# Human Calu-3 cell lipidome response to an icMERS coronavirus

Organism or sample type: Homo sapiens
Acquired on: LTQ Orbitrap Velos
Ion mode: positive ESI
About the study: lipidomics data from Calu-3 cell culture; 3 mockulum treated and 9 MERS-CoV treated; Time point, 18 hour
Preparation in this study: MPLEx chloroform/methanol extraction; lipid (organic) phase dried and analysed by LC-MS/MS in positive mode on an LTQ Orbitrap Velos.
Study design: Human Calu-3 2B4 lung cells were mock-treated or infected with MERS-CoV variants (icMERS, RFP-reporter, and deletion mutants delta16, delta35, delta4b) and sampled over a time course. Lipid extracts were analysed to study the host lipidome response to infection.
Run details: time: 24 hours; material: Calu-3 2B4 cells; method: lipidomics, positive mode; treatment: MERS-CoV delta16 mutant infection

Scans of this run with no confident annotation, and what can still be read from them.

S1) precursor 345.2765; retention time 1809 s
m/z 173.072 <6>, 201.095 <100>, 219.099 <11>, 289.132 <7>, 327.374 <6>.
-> Ion formula C23H37O2+; adduct and structure open. A better scan would help confirm this. Much of the strong signal is not assigned to this ion.

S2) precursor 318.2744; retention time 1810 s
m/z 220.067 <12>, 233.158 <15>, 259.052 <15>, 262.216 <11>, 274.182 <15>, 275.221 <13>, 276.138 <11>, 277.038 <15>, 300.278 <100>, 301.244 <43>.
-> Tentative composition C19H37NNaO+. This ion alone may not settle the call. Much of the strong signal is not assigned to this ion.

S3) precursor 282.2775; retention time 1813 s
m/z 95.085 <8> C7H11+, 97.101 <13> C7H13+, 111.116 <9> C8H15+, 114.091 <10> C6H12NO+, 128.107 <8> C7H14NO+, 135.117 <11> C10H15+, 149.132 <11> C11H17+, 247.241 <36> C18H31+ (H2O + NH3 lost), 265.252 <32> C18H33O+ (NH3 lost), 282.278 <100> C18H36NO+ precursor.
-> A weak lead: FA 18:1 amide, C18H35NO, [M+H]+.

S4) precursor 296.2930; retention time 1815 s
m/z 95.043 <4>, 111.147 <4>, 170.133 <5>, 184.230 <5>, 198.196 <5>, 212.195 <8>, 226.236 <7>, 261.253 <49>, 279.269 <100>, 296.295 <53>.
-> Tentative composition C19H38NO+.

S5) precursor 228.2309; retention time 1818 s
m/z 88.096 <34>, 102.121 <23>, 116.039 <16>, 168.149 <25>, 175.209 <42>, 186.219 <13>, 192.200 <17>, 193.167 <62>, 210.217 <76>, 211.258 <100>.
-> Tentative composition C14H30NO+. A better scan would help confirm this. Much of the strong signal is not assigned to this ion.

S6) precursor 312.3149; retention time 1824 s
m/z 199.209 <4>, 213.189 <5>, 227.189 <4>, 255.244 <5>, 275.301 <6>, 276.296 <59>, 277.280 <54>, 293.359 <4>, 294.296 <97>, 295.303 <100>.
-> Neutral losses: H2O + NH3 to 277.280, 2 H2O to 276.296.

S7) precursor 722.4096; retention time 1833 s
m/z 213.125 <4>, 532.373 <100>, 533.369 <30> C32H50N2NaO3+.
-> [M+Na]+ of C42H57N3O6; best candidate, uncertain: Antioxidant TH-1790, Cc1cc(C(C)(C)C)c(O)c(C)c1Cn1c(=O)n(Cc2c(C)cc(C(C)(C)C)c(O)c2C)c(=O)n(Cc2c(C)cc(C(C)(C)C)c(O)c2C)c1=O. Class: Benzene and substituted derivatives. A better scan would help confirm this.
Ranked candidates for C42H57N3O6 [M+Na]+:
Antioxidant TH-1790, Cc1cc(C(C)(C)C)c(O)c(C)c1Cn1c(=O)n(Cc2c(C)cc(C(C)(C)C)c(O)c2C)c(=O)n(Cc2c(C)cc(C(C)(C)C)c(O)c2C)c1=O: 52%
CCc1cc(Cn2c(=O)n(Cc3cc(CC)c(O)c(C(C)(C)C)c3)c(=O)n(Cc3cc(CC)c(O)c(C(C)(C)C)c3)c2=O)cc(C(C)(C)C)c1O: 3%
CC(C)c1cc(Cn2c(=O)n(Cc3cc(C(C)C)c(O)c(C(C)C)c3)c(=O)n(Cc3cc(C(C)C)c(O)c(C(C)C)c3)c2=O)cc(C(C)C)c1O: 3%
none of these: 42%

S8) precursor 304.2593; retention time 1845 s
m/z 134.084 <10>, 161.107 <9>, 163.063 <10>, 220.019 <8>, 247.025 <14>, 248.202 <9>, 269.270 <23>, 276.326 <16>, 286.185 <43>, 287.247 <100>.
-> Ion formula C18H35NNaO+; adduct and structure open. This ion alone may not settle the call. Much of the strong signal is not assigned to this ion.

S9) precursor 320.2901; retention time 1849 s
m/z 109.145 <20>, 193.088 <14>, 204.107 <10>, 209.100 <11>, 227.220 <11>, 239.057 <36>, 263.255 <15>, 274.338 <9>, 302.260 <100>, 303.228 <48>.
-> Ion formula C19H39NNaO+; adduct and structure open. This ion alone may not settle the call.

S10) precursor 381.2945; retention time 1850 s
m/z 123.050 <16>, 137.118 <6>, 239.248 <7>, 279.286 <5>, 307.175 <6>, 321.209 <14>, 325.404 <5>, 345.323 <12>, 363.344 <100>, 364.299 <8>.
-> Tentative composition C21H42NaO4+. This ion alone may not settle the call.

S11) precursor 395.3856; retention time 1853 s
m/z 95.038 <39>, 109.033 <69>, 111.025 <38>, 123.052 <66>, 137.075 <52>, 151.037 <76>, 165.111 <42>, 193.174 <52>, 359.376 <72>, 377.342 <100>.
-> Ion formula C26H51O2+; adduct and structure open. A better scan would help confirm this. Much of the strong signal is not assigned to this ion.

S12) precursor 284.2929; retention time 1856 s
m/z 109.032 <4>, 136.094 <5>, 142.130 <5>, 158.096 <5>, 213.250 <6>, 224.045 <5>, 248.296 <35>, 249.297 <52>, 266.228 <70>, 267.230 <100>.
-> Tentative composition C18H38NO+.

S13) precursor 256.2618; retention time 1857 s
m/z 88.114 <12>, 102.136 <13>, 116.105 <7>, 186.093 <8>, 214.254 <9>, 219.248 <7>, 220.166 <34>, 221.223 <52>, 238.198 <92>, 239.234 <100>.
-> Tentative composition C16H34NO+.

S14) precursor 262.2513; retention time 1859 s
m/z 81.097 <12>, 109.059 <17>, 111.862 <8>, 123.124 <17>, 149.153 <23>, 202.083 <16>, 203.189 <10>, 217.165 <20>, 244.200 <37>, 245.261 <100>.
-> Tentative composition C18H32N+. This ion alone may not settle the call. Much of the strong signal is not assigned to this ion.

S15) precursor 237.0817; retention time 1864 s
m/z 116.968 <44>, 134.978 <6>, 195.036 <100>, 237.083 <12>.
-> Probably not a sample metabolite as such: calcium adduct ion, CaC8H21O3S+.

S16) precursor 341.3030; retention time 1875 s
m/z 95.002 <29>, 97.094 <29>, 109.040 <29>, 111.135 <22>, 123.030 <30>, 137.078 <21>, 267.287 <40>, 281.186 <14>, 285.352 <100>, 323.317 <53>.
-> Ion formula C21H41O3+; adduct and structure open. A better scan would help confirm this. Much of the strong signal is not assigned to this ion.

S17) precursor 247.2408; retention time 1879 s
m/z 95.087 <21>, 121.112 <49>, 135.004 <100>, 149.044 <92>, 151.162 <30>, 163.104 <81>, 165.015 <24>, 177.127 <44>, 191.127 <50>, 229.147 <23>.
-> Tentative composition C18H31+. A better scan would help confirm this. Much of the strong signal is not assigned to this ion.

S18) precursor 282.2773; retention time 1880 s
m/z 95.085 <8> C7H11+, 97.101 <12> C7H13+, 111.116 <10> C8H15+, 114.091 <10> C6H12NO+, 128.107 <8> C7H14NO+, 135.117 <12> C10H15+, 149.132 <10> C11H17+, 247.241 <36> C18H31+ (H2O + NH3 lost), 265.252 <32> C18H33O+ (NH3 lost), 282.278 <100> C18H36NO+ precursor.
-> A weak lead: FA 18:1 amide, C18H35NO, [M+H]+.

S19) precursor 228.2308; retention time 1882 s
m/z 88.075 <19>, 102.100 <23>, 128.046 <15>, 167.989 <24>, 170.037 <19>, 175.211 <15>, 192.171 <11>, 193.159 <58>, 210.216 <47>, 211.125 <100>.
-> Tentative composition C14H30NO+. Much of the strong signal is not assigned to this ion.

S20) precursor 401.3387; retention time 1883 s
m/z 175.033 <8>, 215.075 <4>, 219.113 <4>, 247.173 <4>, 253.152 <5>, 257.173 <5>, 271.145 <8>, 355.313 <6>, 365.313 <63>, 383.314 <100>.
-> Tentative composition C27H45O2+. A better scan would help confirm this. Much of the strong signal is not assigned to this ion.

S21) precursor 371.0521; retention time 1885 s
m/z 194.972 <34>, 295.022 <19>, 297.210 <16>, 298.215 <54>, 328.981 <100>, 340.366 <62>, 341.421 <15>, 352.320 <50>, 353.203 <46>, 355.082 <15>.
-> Reads as metal adduct ion. A better scan would help confirm this.

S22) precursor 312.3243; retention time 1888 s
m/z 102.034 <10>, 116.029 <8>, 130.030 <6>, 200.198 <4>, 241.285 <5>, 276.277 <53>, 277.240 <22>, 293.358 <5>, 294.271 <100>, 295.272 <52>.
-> Tentative composition C20H42NO+. A better scan would help confirm this.

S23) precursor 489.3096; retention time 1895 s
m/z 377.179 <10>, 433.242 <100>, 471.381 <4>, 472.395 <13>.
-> Ion formula C29H46O4P+; adduct and structure open. A better scan would help confirm this. Much of the strong signal is not assigned to this ion.

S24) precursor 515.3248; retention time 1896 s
m/z 347.140 <18> C19H24O4P+, 403.202 <100> C23H32O4P+, 459.265 <43> C27H40O4P+ (C4H8 lost), 515.327 <6> C31H48O4P+ precursor.
-> Ion C31H48O4P+, likely [M+H]+ of C31H47O4P; structure open.

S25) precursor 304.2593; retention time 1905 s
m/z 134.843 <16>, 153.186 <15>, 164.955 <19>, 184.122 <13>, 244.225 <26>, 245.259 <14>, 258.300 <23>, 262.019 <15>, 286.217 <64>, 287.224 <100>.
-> Ion formula C18H35NNaO+; adduct and structure open. This ion alone may not settle the call.

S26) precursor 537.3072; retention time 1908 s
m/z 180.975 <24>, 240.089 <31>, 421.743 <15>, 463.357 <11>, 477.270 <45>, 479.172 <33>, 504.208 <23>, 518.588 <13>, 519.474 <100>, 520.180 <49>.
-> Tentative composition C31H47NaO4P+. This ion alone may not settle the call.

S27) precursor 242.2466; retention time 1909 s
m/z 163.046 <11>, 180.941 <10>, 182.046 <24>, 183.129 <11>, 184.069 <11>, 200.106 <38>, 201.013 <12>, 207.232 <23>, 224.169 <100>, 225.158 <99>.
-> Tentative composition C15H32NO+. A better scan would help confirm this. Much of the strong signal is not assigned to this ion.

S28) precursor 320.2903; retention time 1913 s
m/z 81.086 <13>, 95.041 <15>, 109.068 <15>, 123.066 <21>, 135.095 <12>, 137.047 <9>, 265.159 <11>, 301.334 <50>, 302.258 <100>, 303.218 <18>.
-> Tentatively Tridemorph, CCCCCCCCCCCCCN1CC(C)OC(C)C1 or a related isomer (C19H39NO, [M+Na]+).

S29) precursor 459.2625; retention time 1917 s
m/z 137.045 <3>, 197.036 <8> C9H10O3P+, 291.077 <41> C15H16O4P+, 347.140 <100> C19H24O4P+, 403.202 <95> C23H32O4P+ (C4H8 lost).
-> Tentative composition C27H40O4P+.

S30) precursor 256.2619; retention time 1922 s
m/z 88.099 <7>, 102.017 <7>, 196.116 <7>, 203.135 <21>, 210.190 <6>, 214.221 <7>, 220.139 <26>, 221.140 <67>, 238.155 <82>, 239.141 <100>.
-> Tentative composition C16H34NO+. Much of the strong signal is not assigned to this ion.
